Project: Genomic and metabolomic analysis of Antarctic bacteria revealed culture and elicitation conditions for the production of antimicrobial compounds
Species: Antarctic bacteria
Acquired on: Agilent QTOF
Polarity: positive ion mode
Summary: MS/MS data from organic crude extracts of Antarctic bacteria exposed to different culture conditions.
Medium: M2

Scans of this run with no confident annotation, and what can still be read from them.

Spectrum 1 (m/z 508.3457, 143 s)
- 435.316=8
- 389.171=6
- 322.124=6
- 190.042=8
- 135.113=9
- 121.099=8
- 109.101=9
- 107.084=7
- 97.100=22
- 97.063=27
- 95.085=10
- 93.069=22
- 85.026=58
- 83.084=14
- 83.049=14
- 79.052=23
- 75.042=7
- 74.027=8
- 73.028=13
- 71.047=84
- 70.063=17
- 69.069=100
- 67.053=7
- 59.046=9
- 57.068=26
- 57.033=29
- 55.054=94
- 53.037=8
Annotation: Fragments with one fitting formula: 109.101 C8H13+, 97.100 C7H13+, 83.084 C6H11+, 75.042 C3H7O2+, 73.028 C3H5O2+, 69.069 C5H9+, 57.033 C3H5O+, 55.054 C4H7+.

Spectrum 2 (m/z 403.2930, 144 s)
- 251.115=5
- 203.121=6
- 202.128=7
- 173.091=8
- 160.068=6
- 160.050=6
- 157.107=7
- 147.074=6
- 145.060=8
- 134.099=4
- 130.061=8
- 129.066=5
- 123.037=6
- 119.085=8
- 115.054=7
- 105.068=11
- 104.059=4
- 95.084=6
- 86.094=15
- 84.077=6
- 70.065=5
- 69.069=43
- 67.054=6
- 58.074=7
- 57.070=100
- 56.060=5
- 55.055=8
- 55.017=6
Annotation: Fragments with one fitting formula: 147.074 C5H11N2O3+, 119.085 C9H11+, 70.065 C4H8N+, 69.069 C5H9+, 67.054 C5H7+, 57.070 C4H9+, 55.055 C4H7+, 55.017 C3H3O+.

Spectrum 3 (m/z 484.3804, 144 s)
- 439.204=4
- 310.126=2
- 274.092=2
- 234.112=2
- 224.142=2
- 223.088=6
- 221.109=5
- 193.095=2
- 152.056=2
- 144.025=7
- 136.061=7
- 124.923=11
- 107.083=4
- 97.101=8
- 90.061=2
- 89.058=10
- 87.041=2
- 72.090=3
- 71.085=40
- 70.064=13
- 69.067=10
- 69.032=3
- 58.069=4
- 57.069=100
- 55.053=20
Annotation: Tentatively CCCCCCCCCCOCCOCCOCCOCCOCCOCCOCCO or a related isomer (C24H50O8, [M+NH4]+). This scan alone may not settle the call. Confidence 0.54.
Candidates for C24H50O8 [M+NH4]+, with the chance of each: CCCCCCCCCCOCCOCCOCCOCCOCCOCCOCCO: 54%; CC(C)CCCCCCCOCCOCCOCCOCCOCCOCCOCCO: 3%; other: 43%
Peak formulas, by exact mass: 55.053 = C4H7+; 57.069 = C4H9+; 71.085 = C5H11+; 89.058 = C4H9O2+; 97.101 = C7H13+

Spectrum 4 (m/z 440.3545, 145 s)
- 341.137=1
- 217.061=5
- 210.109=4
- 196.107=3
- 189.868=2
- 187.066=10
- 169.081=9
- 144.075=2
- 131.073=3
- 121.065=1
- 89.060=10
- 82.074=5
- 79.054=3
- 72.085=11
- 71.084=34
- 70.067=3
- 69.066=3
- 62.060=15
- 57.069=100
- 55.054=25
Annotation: Likely formula C22H46O7 ([M+NH4]+, ion C22H50NO7+). Confidence 0.81.
Candidates for C22H46O7 [M+NH4]+, with the chance of each: CCCCCCCCCCOCCOCCOCCOCCOCCOCCO: 50%; other: 50%
Peak formulas, by exact mass: 55.054 = C4H7+; 57.069 = C4H9+; 71.084 = C5H11+; 89.060 = C4H9O2+

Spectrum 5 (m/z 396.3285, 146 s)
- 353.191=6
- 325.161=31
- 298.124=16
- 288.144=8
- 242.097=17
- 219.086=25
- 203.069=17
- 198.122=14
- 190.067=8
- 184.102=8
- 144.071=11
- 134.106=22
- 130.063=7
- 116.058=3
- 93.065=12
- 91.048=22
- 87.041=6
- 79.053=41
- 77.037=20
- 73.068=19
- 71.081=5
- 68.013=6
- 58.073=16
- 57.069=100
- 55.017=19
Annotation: Tentative composition C20H46NO6+. This scan alone may not settle the call. Some main peaks are unassigned, so the spectrum may be mixed.

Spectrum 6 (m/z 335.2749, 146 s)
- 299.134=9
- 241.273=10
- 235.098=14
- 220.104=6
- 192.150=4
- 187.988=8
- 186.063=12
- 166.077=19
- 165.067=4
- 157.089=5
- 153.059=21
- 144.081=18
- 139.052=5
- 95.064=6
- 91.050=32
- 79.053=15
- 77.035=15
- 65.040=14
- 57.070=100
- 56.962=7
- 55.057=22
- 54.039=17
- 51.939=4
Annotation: The ion is C18H39O5+. This scan alone may not settle the call.

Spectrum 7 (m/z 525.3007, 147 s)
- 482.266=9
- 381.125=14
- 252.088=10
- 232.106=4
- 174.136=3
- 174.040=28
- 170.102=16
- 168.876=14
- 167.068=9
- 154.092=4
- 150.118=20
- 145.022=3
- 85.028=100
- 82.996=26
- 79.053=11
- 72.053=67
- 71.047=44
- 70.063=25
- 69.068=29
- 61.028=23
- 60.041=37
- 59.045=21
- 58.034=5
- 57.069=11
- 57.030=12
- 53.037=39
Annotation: Fragments with one fitting formula: 61.028 C2H5O2+, 57.069 C4H9+.

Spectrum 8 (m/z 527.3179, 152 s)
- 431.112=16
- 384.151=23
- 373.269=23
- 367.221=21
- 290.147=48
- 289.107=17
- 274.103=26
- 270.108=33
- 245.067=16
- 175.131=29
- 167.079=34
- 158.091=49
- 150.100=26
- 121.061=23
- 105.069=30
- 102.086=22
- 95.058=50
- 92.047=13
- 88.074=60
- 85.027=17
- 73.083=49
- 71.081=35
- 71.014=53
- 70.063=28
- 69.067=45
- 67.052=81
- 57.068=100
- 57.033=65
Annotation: Fragments with one fitting formula: 88.074 C4H10NO+, 70.063 C4H8N+, 57.068 C4H9+, 57.033 C3H5O+. Commonly read as 70.063 (proline immonium), though other structures fit.

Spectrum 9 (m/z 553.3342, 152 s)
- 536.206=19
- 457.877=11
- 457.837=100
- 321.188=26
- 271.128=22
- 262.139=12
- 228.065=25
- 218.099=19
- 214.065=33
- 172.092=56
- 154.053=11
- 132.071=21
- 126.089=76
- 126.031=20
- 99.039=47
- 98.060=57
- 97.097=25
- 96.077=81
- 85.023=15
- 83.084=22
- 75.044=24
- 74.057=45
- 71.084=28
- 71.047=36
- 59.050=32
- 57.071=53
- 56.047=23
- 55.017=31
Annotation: Tentative composition C28H50NaO9+. Another ion of the same compound would help confirm this.

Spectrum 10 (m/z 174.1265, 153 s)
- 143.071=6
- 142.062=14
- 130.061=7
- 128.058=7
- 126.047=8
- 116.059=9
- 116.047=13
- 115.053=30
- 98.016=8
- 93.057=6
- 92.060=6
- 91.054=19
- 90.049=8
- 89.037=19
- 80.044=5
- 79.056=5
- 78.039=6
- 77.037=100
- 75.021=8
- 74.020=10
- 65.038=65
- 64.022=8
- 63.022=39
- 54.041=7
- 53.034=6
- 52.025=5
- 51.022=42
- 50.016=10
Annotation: [M+H]+ of C12H15N; best candidate, uncertain: 2,2,4-Trimethyl-1,2-dihydroquinoline, CC1=CC(C)(C)Nc2ccccc21. Confidence 0.55.
Candidates for C12H15N [M+H]+, with the chance of each: 2,2,4-Trimethyl-1,2-dihydroquinoline, CC1=CC(C)(C)Nc2ccccc21: 55%; other: 45%
Peak formulas, by exact mass: 51.022 = C4H3+ loss of C8H13N; 63.022 = C5H3+ loss of C7H13N; 65.038 = C5H5+ loss of C7H11N; 77.037 = C6H5+ loss of C6H11N; 89.037 = C7H5+ loss of C5H11N; 91.054 = C7H7+ loss of C5H9N; 115.053 = C9H7+ loss of C3H9N; 116.047 = C8H6N+ loss of C4H10

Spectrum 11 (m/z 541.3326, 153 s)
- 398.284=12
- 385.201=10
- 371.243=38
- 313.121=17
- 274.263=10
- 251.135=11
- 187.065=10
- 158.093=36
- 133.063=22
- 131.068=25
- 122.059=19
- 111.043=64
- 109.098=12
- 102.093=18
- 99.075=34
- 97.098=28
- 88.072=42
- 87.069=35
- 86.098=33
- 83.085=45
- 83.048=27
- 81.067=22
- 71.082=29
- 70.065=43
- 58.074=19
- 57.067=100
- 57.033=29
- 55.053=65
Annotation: Fragments with one fitting formula: 83.085 C6H11+, 70.065 C4H8N+, 57.033 C3H5O+, 55.053 C4H7+. Commonly read as 70.065 (proline immonium), though other structures fit.

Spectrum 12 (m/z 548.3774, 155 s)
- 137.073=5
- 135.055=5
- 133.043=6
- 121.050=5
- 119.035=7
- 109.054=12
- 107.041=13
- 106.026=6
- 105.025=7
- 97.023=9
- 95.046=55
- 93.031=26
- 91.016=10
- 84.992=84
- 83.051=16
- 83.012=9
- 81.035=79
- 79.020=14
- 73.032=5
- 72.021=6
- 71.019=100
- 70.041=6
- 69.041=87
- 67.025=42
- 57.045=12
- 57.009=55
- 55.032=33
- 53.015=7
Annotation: Tentative composition C28H54NO9+. This scan alone may not settle the call. Some main peaks are unassigned, so the spectrum may be mixed.

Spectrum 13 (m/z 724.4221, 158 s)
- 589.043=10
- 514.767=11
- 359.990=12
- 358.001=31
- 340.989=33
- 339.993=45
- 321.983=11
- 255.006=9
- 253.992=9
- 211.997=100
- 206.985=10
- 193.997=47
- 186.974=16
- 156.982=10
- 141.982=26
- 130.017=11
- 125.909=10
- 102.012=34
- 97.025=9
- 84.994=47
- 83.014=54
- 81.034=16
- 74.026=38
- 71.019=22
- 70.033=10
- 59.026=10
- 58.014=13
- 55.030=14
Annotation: Fragments with one fitting formula: 83.014 C4H3O2+, 55.030 C2H3N2+.

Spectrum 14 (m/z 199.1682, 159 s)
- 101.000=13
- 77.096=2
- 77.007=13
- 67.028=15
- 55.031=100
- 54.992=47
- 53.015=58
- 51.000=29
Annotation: Tentative composition C12H23O2+. Some main peaks are unassigned, so the spectrum may be mixed.

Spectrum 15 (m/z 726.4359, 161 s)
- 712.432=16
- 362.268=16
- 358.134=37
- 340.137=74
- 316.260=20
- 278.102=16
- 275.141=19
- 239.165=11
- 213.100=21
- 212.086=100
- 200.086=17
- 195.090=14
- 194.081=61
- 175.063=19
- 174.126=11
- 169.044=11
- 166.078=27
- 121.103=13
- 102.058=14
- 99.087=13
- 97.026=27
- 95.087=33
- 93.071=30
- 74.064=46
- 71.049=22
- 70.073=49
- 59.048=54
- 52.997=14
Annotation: Fragments with one fitting formula: 93.071 C7H9+, 59.048 C3H7O+.

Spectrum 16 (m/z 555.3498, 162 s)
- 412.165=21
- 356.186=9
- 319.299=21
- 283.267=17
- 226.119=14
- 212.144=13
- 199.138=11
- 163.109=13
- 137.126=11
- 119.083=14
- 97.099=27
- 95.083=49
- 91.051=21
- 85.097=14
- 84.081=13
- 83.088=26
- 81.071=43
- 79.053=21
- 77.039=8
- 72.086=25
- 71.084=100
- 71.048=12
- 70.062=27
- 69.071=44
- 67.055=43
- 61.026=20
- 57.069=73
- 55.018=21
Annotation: Fragments with one fitting formula: 84.081 C5H10N+, 81.071 C6H9+, 71.084 C5H11+, 69.071 C5H9+, 67.055 C5H7+, 57.069 C4H9+, 55.018 C3H3O+.

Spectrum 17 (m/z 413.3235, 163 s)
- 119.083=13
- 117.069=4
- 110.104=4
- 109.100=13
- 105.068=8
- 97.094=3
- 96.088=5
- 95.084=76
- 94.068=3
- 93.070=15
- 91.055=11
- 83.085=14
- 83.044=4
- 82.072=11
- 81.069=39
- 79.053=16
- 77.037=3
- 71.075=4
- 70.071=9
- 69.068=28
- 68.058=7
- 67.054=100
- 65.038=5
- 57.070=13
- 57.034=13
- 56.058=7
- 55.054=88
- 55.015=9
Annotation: Likely formula C24H44O5 ([M+H]+, ion C24H45O5+). Confidence 0.80.
Peak formulas, by exact mass: 55.054 = C4H7+; 57.034 = C3H5O+; 57.070 = C4H9+; 65.038 = C5H5+; 67.054 = C5H7+; 79.053 = C6H7+; 81.069 = C6H9+; 83.085 = C6H11+; 91.055 = C7H7+; 93.070 = C7H9+; 95.084 = C7H11+; 109.100 = C8H13+; 117.069 = C9H9+

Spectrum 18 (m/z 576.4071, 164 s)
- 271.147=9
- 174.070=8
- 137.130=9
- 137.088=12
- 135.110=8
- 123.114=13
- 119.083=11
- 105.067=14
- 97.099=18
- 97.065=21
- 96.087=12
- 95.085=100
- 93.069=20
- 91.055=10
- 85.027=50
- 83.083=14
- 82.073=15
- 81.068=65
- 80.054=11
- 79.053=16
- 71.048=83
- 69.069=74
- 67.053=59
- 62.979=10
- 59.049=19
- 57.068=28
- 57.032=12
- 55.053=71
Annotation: Likely formula C30H54O9 ([M+NH4]+, ion C30H58NO9+). Confidence 0.85.
Peak formulas, by exact mass: 55.053 = C4H7+; 57.032 = C3H5O+; 57.068 = C4H9+; 59.049 = C3H7O+; 67.053 = C5H7+; 69.069 = C5H9+; 71.048 = C4H7O+; 79.053 = C6H7+; 81.068 = C6H9+; 85.027 = C4H5O2+; 91.055 = C7H7+; 93.069 = C7H9+; 95.085 = C7H11+; 97.065 = C6H9O+; 97.099 = C7H13+; 137.130 = C10H17+; 271.147 = C21H19+

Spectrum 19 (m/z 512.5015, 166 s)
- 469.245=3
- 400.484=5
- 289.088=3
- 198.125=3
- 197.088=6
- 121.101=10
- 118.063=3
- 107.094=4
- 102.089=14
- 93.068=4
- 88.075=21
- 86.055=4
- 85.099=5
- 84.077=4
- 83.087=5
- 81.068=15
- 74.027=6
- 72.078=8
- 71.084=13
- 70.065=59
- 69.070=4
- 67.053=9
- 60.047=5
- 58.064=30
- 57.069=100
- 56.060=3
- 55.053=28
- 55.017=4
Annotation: Candidate ion formulas, none certain: C32H66NO3+ 0.79. Assuming C32H66NO3+: main product ions: 121.101 C9H13+, 88.075 C4H10NO+, 85.099 C6H13+, 71.084 C5H11+, 70.065 C4H8N+, 69.070 C5H9+, 67.053 C5H7+, 58.064 C3H8N+, 57.069 C4H9+, 55.053 C4H7+.
